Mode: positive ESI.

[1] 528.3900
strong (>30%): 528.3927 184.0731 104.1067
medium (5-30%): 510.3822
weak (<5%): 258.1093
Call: Low-mass fragments fit 104.1067 C5H14NO+. Commonly read as 104.1067 (choline), though other structures fit. Ranked ion formulas (unconfirmed): C28H55N3O4P+ (94% of fragment height). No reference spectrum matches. tR 465 s.

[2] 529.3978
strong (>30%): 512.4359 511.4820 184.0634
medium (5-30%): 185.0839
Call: Best ion formula, uncertain: C32H53N2O4+. A better scan would help confirm this. Much of the strong signal is not assigned to this ion. tR 472 s.

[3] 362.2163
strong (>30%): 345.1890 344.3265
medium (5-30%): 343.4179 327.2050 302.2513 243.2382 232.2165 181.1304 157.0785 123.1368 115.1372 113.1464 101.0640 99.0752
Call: The ion is C17H32NO7+. A better scan would help confirm this. tR 446 s.

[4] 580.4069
strong (>30%): 525.1811 393.0860 281.2472 [C18H33O2+] 184.0730 [C5H15NO4P+] 104.1067 [C5H14NO+]
medium (5-30%): 522.3524 [C26H53NO7P+ (C2H6N2 lost)] 355.2107 337.0217 226.1783 115.0751 [C6H11O2+] 113.0593 [C6H9O2+] 109.1013 [C8H13+] 99.0438 [C5H7O2+] 97.0644 [C6H9O+]
Call: Best ion formula, uncertain: C28H59N3O7P+. A better scan would help confirm this. (p = 0.72). tR 472 s.

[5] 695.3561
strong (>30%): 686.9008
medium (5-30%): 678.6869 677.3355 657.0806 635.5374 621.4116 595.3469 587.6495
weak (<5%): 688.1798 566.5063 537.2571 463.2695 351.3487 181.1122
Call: Best ion formula, uncertain: C35H57N2O8P2+. This ion alone may not settle the call. tR 485 s.

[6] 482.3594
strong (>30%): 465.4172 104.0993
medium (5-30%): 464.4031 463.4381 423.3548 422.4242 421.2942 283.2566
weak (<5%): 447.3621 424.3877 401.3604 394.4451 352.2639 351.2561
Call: The ion is C24H53NO6P+. A better scan would help confirm this. Much of the strong signal is not assigned to this ion. tR 506 s.

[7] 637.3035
strong (>30%): 581.2418 [C29H43O8P2+ (C4H8 lost)] 525.1799 [C25H35O8P2+]
medium (5-30%): 637.3049 [C33H51O8P2+ (precursor)] 393.0859 [C15H23O8P2+] 337.0233 [C11H15O8P2+]
weak (<5%): 469.1175 [C21H27O8P2+]
Call: Best ion formula, uncertain: C33H51O8P2+. This ion alone may not settle the call. (p = 0.68). tR 474 s.

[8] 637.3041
strong (>30%): 581.2419 [C29H43O8P2+ (C4H8 lost)] 525.1800 [C25H35O8P2+]
medium (5-30%): 637.3054 [C33H51O8P2+ (precursor)] 393.0859 [C15H23O8P2+] 337.0233 [C11H15O8P2+]
weak (<5%): 469.1173 [C21H27O8P2+]
Call: Best ion formula, uncertain: C33H51O8P2+. This ion alone may not settle the call. (p = 0.67). tR 495 s.

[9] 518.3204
strong (>30%): 459.2477 [C21H41NaO7P+ (C3H9N lost)] 313.2734 [C19H37O3+] 146.9817 [C2H5NaO4P+]
medium (5-30%): 518.3207 [C24H50NNaO7P+ (precursor)] 104.1067 [C5H14NO+]
weak (<5%): 335.2548
Call: A weak lead: LPC 16:0, C24H50NO7P, [M+Na]+. (p = 0.64). tR 444 s.

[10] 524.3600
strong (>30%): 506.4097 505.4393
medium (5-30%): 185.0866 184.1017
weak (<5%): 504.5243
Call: Best ion formula, uncertain: C26H53NO7P+. The selected precursor is its M+2 isotope peak. tR 468 s.

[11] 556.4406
strong (>30%): 133.0858 [C6H13O3+]
medium (5-30%): 371.2269 [C16H35O9+] 177.1120 [C8H17O4+]
weak (<5%): 327.2008 283.1751 239.1488 221.1383 131.0702
Call: Tentatively Octaethylene glycol monododecyl ether, CCCCCCCCCCCCOCCOCCOCCOCCOCCOCCOCCOCCO or a related isomer (C28H58O9, [M+NH4]+). Likely class: Organooxygen compounds. (p = 0.68). tR 419 s.
Possible structures for C28H58O9 [M+NH4]+ (probability): Octaethylene glycol monododecyl ether, CCCCCCCCCCCCOCCOCCOCCOCCOCCOCCOCCOCCO (0.68); something else (0.32)

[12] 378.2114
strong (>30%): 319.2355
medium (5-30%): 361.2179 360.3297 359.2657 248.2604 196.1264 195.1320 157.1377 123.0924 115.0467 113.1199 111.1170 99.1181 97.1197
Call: Best ion formula, uncertain: C17H32NO8+. A better scan would help confirm this. Much of the strong signal is not assigned to this ion. tR 489 s.

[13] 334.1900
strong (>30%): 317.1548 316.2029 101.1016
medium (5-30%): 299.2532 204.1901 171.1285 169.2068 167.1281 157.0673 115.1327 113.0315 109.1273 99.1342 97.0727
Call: Low-mass fragments fit 167.1281 C8H15N4+. Formula: undetermined. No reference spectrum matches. tR 503 s.

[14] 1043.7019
strong (>30%): 522.3552 184.0732 [C5H15NO4P+] 104.1068 [C5H14NO+]
medium (5-30%): 523.3577 504.3445
weak (<5%): 505.3482 339.2890 258.1098
Call: The ion is C52H105N2O14P2+. Likely class: Glycerophospholipids. (p = 0.99). tR 469 s.

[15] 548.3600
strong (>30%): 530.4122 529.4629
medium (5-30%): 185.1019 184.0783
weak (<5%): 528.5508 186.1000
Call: The ion is C28H53NO7P+. The selected precursor is its M+2 isotope peak. tR 440 s.

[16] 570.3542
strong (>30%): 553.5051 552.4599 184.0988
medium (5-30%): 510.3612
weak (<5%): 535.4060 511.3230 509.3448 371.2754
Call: The ion is C30H53NO7P+. A better scan would help confirm this. Much of the strong signal is not assigned to this ion. tR 427 s.

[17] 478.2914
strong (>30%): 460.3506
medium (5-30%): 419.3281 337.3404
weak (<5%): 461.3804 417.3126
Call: The ion is C23H45NO7P+. A better scan would help confirm this. Much of the strong signal is not assigned to this ion. tR 433 s.

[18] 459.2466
strong (>30%): 459.2480 [C21H41NaO7P+ (precursor)] 313.2736 [C19H37O3+] 146.9817 [C2H5NaO4P+]
medium (5-30%): 415.2217
weak (<5%): 257.2471 176.9922
Call: Tentatively C=COP(=O)(O)OCC(O)COC(=O)CCCCCCCCCCCCCCC or a related isomer (C21H41O7P, [M+Na]+). Likely class: Glycerophospholipids. (p = 0.51). tR 456 s.
Possible structures for C21H41O7P [M+Na]+ (probability): C=COP(=O)(O)OCC(O)COC(=O)CCCCCCCCCCCCCCC (0.25); CCCCCCCCCCCCCCCC(=O)OCC(O)COP1(=O)OCCO1 (in silico) (0.10); something else (0.65)

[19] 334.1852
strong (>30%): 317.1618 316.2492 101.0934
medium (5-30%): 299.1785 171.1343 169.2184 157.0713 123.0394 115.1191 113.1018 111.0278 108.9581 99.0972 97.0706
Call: Best ion formula, uncertain: C15H28NO7+. A better scan would help confirm this. tR 431 s.

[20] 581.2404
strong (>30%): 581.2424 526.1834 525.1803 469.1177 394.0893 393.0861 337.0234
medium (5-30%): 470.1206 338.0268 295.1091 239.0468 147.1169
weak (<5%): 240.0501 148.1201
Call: Mass differences fit C4H8 to 525.1803. Low-mass fragments fit 147.1169 C11H15+. Formula: undetermined. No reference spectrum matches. tR 479 s.

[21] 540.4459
strong (>30%): 133.0858
medium (5-30%): 327.2007 [C14H31O8+] 283.1747 [C12H27O7+] 239.1487 [C10H23O6+] 177.1119
weak (<5%): 221.1380 195.1226
Call: Tentatively CCCCCCCCCCCCCCOCCOCCOCCOCCOCCOCCOCCO or a related isomer (C28H58O8, [M+NH4]+). Likely class: Organooxygen compounds. (p = 0.51). tR 506 s.
Possible structures for C28H58O8 [M+NH4]+ (probability): CCCCCCCCCCCCCCOCCOCCOCCOCCOCCOCCOCCO (0.51); CCCCCCCCCCCCC(C)OCCOCCOCCOCCOCCOCCOCCO (in silico) (0.03); something else (0.46)

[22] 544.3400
strong (>30%): 485.2636 [C25H42O7P+ (C3H9N lost)] 104.1068 [C5H14NO+]
medium (5-30%): 544.3370 [C28H51NO7P+ (precursor)]
weak (<5%): 339.2889 146.9818
Call: Likely the lipid LPC 20:4 (C28H50NO7P, [M+H]+). (p = 0.87). tR 467 s.

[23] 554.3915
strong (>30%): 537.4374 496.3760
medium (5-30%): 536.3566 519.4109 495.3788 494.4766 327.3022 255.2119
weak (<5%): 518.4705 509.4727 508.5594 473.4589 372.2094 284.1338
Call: Best ion formula, uncertain: C26H57N3O7P+. A better scan would help confirm this. tR 463 s.

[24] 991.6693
strong (>30%): 496.3614 [C28H50NO6+]
medium (5-30%): 679.4581 510.4171 478.3904
weak (<5%): 497.0078
Call: Best ion formula, uncertain: C48H101N2O14P2+. A better scan would help confirm this. (p = 0.70). tR 439 s.

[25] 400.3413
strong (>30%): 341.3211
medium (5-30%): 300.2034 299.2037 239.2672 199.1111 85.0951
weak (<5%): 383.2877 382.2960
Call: Best ion formula, uncertain: C23H46NO4+. tR 437 s.

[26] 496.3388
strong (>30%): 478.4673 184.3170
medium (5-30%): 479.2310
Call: Best ion formula, uncertain: C24H51NO7P+. A better scan would help confirm this. Much of the strong signal is not assigned to this ion. tR 433 s.

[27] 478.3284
strong (>30%): 478.3290 [C24H49NO6P+ (precursor)]
medium (5-30%): 420.2594 419.2561 [C21H40O6P+ (C3H9N lost)] 163.0156 [C5H8O4P+] 124.9999 [C2H6O4P+]
weak (<5%): 283.2632 [C18H35O2+] 239.2372 [C16H31O+] 184.0734 [C5H15NO4P+] 181.0261 [C5H10O5P+] 166.0628 109.1011 95.0853
Call: Likely the lipid LPC O-16:2 (C24H48NO6P, [M+H]+). (p = 0.74). tR 452 s.

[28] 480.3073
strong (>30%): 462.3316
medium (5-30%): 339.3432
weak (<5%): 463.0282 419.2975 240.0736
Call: The ion is C23H47NO7P+. A better scan would help confirm this. Much of the strong signal is not assigned to this ion. tR 485 s.

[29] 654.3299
strong (>30%): 637.3056 [C33H51O8P2+ (NH3 lost)] 581.2424 [C29H43O8P2+ (C4H11N lost)]
medium (5-30%): 654.3306 [C33H54NO8P2+ (precursor)] 598.2712 525.1763 393.0836 [C15H23O8P2+] 369.1819 [C19H30O5P+] 184.0731 [C5H15NO4P+]
weak (<5%): 337.0181 330.3326 284.7038 263.3268 159.1414 159.1338
Call: Best ion formula, uncertain: C33H54NO8P2+. (p = 0.58). tR 475 s.
Possible structures for C33H50O8P2 [M+NH4]+ (probability): CC(C)(C)c1ccc(OP2(=O)OCC3(CO2)COP(=O)(Oc2ccc(C(C)(C)C)cc2C(C)(C)C)OC3)c(C(C)(C)C)c1 (0.33); something else (0.67)

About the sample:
Acquired on: LTQ Velos ETD
This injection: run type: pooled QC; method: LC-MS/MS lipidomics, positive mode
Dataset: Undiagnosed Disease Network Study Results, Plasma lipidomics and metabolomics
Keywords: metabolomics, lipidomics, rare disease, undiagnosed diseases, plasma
